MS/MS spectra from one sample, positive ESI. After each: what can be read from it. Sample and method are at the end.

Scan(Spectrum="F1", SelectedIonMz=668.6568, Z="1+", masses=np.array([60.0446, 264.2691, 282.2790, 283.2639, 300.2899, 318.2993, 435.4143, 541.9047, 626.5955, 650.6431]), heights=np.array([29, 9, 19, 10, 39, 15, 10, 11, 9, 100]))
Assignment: Ranked ion formulas (unconfirmed): C42H86NO4+ (score 0.96, explains 58%). If right, neutral C42H85NO4, [M+H]+. Under C42H86NO4+: assigned ions: 650.6431 C42H84NO3+, 318.2993 C18H40NO3+, 300.2899 C18H38NO2+, 283.2639 C18H35O2+, 282.2790 C18H36NO+, 264.2691 C18H34N+, 60.0446 C2H6NO+.

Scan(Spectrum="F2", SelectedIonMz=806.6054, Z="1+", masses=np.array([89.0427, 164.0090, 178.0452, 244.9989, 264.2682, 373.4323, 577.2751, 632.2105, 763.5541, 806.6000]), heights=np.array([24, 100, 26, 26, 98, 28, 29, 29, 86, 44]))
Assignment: Composition C45H86NNaO7P+; not identified further. This ion alone may not settle the call.

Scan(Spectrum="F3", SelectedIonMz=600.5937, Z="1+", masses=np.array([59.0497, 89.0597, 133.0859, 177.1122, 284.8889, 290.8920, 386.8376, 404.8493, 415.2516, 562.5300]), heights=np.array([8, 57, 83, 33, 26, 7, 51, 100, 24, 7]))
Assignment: By mass alone: 89.0597 C4H9O2+, 59.0497 C3H7O+. Often a marker: 89.0597 (polyethylene glycol unit); isomers are possible.

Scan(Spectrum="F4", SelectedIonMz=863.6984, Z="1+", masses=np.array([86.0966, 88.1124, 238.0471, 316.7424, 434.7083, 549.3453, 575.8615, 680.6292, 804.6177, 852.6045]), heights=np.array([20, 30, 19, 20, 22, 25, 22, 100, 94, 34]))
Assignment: C49H97N2NaO6P+; most likely C49H97N2O6P as [M+Na]+. No structure assigned.

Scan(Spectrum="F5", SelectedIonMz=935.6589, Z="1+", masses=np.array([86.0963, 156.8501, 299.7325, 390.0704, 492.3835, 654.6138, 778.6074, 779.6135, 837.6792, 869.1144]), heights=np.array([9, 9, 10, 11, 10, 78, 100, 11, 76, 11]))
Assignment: Mass differences fit H3PO4 to 837.6792. By mass alone: 86.0963 C5H12N+.

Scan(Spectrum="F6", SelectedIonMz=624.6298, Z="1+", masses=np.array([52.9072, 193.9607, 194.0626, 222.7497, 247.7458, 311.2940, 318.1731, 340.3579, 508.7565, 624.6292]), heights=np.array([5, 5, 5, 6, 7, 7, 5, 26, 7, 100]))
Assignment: Composition C40H82NO3+; not identified further.

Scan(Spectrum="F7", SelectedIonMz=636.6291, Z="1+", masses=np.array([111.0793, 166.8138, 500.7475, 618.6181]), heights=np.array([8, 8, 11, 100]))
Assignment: C41H82NO3+; most likely C41H81NO3 as [M+H]+. No structure assigned.
Peaks: 618.6181 C41H80NO2+
Possible structures for C41H81NO3 [M+H]+ (probability): CCCCCCCCCCCCCCCCCCN(CCCCCCCCCCCCCCCCCC)C(=O)CCCC(=O)O: 0.24; something else: 0.76

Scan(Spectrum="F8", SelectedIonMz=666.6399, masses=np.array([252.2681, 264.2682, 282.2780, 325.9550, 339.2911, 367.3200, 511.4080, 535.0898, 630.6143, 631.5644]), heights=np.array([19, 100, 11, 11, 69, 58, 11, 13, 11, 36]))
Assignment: Tentatively the lipid Cer 42:1;O3 (C42H83NO4, [M+H]+).
Peaks: 367.3200 C23H43O3+; 339.2911 C21H39O3+; 282.2780 C18H36NO+; 264.2682 C18H34N+; 252.2681 C17H34N+

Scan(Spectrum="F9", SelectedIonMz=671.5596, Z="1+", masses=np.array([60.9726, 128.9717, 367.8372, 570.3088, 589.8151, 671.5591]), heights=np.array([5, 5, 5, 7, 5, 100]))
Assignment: Composition C41H76NaO5+; not identified further. This ion alone may not settle the call.

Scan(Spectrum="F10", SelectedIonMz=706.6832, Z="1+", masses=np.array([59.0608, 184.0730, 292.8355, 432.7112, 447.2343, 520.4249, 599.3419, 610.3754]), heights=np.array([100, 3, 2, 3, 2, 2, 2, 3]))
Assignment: By mass alone: 59.0608 C2H7N2+. Ranked ion formulas (unconfirmed): C44H88N3O3+ (score 0.47, explains 47%).

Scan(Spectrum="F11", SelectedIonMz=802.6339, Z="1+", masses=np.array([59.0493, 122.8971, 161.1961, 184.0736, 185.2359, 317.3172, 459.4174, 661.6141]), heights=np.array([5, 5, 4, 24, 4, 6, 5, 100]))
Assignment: Best ion formula, uncertain: C45H89NO8P+.
Peaks: 661.6141 C43H81O4+; 184.0736 C5H15NO4P+; 59.0493 C3H7O+

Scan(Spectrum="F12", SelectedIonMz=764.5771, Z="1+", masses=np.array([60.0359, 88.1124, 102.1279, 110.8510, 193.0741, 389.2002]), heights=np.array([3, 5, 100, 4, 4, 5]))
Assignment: By mass alone: 102.1279 C6H16N+, 88.1124 C5H14N+.

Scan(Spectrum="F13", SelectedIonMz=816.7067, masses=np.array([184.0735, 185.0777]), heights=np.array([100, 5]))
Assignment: Likely the lipid SM 42:1;O2 (C47H95N2O6P, [M+H]+). The selected precursor is its M+1 isotope peak.

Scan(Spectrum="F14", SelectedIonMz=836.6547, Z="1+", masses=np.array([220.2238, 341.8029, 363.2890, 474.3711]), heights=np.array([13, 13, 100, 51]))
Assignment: Best ion formula, uncertain: C49H91NO7P+.
Peaks: 474.3711 C26H53NO4P+; 363.2890 C23H39O3+

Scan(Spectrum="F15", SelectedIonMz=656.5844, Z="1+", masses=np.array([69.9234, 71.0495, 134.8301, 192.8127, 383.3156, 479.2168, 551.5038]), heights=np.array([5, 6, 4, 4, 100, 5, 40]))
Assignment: C39H78NO6+; most likely C39H74O6 as [M+NH4]+. No structure assigned. Class: Glycerolipids.
Peaks: 551.5038 C35H67O4+; 383.3156 C23H43O4+; 71.0495 C4H7O+

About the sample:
Organism or sample type: Homo sapiens
MS platform: Thermo Q Exactive Orbitrap
Preparation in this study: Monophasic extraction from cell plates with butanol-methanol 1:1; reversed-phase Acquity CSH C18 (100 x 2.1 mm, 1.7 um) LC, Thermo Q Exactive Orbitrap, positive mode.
Extract: butanol-methanol 1:1
Strain: 22Rv1
Genotype: wild type control
Material: prostate cancer cells
Sample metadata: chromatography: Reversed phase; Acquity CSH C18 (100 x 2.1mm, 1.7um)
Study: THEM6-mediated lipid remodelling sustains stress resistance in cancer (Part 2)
